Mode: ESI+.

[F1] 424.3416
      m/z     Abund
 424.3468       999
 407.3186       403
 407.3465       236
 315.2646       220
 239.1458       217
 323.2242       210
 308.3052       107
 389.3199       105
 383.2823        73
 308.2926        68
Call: Unknown. Retention 173 s.

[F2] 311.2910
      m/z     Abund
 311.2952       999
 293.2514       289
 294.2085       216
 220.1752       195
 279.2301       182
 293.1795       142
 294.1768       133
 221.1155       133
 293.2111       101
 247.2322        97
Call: Unknown. Retention 106 s.

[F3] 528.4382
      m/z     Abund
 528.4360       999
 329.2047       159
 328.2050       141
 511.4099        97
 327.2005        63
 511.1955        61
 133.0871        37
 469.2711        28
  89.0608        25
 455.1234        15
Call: Best ion formula, uncertain: C27H60NO8+. The selected precursor is its M+2 isotope peak. Retention 123 s.

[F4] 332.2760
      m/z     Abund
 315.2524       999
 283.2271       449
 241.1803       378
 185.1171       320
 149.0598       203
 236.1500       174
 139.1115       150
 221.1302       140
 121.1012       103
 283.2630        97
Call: Fragments with one fitting formula: 121.1012 C9H13+. Retention 140 s.

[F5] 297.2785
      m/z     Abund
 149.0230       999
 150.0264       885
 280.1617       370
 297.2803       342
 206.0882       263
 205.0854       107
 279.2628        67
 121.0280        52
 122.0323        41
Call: Best ion formula, uncertain: C19H37O2+. This spectrum alone may not be enough to confirm it. Some main peaks are unassigned, so the spectrum may be mixed. Retention 185 s.

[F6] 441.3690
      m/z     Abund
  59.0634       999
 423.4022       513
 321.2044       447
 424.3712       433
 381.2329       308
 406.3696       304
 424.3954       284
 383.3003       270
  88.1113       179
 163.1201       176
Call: Fragments with one fitting formula: 88.1113 C5H14N+. Retention 181 s.

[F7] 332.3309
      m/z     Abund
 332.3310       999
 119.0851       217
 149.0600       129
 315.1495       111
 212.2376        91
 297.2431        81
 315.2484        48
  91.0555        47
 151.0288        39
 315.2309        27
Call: [M]+ of C23H42N; a weak lead is dodecyl-[(4-ethylphenyl)methyl]-dimethylazanium, CCCCCCCCCCCC[N+](C)(C)Cc1ccc(CC)cc1 or something close to it. Retention 68 s.

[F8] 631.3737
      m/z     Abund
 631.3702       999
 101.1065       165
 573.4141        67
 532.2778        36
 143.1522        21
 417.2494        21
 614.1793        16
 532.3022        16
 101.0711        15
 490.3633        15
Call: Fragments with one fitting formula: 101.1065 C5H13N2+, 101.0711 C4H9N2O+. Retention 133 s.

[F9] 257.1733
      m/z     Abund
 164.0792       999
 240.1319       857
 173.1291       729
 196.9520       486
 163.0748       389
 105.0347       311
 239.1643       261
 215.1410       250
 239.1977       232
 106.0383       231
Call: Not annotated. Retention 32 s.

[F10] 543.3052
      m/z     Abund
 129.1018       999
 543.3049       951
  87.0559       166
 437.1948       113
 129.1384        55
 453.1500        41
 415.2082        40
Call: Fragments with one fitting formula: 129.1384 C7H17N2+, 87.0559 C3H7N2O+. Retention 42 s.

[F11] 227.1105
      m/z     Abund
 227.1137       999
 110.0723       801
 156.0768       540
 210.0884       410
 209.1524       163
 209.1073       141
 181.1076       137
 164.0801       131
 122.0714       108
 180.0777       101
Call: Unassigned. Retention 32 s.

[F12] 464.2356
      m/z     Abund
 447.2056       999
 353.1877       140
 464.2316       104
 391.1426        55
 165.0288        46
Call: Candidate ion formulas, none certain: C25H33F3N3S+ 0.14. Retention 48 s.

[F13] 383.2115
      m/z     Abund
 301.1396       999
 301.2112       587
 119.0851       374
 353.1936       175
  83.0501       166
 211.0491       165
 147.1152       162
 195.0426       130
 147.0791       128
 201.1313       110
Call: Fragments with one fitting formula: 119.0851 C9H11+. Retention 133 s.

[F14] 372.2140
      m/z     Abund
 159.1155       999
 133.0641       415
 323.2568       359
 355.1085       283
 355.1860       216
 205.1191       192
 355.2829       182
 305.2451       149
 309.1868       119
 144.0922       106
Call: Losses from the precursor: NH3 to 355.1860. Retention 94 s.

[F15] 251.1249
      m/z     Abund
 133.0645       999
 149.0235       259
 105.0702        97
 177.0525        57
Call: Candidate ion formulas, none certain: C9H19N2O6+ 0.11. Retention 53 s.

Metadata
Sample origin: Mus musculus
Genotype: wild type
Method: positive mode
Material: tibialis anterior skeletal muscle
Data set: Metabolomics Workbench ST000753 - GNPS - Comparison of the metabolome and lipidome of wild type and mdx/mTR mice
Keywords: Metabolomics Workbench, ST000753, MS analysis
